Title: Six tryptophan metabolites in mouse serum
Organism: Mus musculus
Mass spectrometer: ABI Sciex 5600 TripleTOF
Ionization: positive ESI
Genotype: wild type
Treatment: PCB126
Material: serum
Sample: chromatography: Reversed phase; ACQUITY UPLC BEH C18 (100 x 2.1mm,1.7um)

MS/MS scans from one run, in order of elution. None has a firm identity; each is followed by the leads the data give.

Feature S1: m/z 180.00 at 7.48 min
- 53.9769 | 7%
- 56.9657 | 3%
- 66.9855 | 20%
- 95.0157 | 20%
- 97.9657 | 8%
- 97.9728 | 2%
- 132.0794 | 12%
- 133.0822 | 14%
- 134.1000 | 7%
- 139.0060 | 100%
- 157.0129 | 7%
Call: Probably not a sample metabolite as such: calcium adduct ion, CaC6H8N2S+. Estimated probability 0.60.

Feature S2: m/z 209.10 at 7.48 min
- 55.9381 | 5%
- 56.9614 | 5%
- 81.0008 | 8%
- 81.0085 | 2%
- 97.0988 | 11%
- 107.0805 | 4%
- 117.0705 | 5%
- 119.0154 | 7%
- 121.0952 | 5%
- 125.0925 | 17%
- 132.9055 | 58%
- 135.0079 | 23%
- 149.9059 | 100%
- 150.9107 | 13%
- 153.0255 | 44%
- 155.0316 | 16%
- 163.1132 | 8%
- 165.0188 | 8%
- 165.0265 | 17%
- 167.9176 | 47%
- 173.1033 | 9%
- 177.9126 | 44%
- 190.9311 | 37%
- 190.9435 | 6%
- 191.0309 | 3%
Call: Reads as inorganic or metal-containing ion. Estimated probability 0.80.

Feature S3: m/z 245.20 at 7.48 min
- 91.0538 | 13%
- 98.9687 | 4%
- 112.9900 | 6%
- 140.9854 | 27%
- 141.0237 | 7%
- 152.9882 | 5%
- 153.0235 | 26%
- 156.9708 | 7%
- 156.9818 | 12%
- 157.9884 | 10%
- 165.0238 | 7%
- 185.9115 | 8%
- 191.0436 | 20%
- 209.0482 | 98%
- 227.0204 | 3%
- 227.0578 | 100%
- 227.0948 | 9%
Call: Reads as inorganic or metal-containing ion. A better scan would help confirm this. Estimated probability 0.78.

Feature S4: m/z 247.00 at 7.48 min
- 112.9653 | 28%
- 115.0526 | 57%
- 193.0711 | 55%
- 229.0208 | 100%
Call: Reads as inorganic or metal-containing ion. A better scan would help confirm this. Estimated probability 0.78.

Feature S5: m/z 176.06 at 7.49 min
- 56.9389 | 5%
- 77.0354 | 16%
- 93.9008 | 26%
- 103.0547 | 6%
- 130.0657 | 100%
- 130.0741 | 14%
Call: Reads as inorganic or metal-containing ion. A better scan would help confirm this. Estimated probability 0.78.

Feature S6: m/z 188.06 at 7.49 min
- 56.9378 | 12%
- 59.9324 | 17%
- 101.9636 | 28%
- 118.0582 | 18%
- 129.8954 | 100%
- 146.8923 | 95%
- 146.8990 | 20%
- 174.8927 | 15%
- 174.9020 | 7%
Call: Reads as inorganic or metal-containing ion. Estimated probability 0.80.

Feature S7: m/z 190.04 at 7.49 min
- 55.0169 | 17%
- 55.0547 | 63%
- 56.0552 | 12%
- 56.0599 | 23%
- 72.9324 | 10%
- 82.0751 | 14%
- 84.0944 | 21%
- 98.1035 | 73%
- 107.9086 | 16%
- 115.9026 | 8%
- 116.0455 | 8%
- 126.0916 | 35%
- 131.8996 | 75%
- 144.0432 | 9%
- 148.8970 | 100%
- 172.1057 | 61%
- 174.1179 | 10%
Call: Reads as inorganic or metal-containing ion. A better scan would help confirm this. Estimated probability 0.78.

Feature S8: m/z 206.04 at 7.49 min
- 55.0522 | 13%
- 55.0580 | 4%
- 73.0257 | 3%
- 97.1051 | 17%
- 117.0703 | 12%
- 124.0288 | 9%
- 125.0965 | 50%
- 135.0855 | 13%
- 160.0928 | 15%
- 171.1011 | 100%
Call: Reads as inorganic or metal-containing ion. A better scan would help confirm this. Estimated probability 0.78.
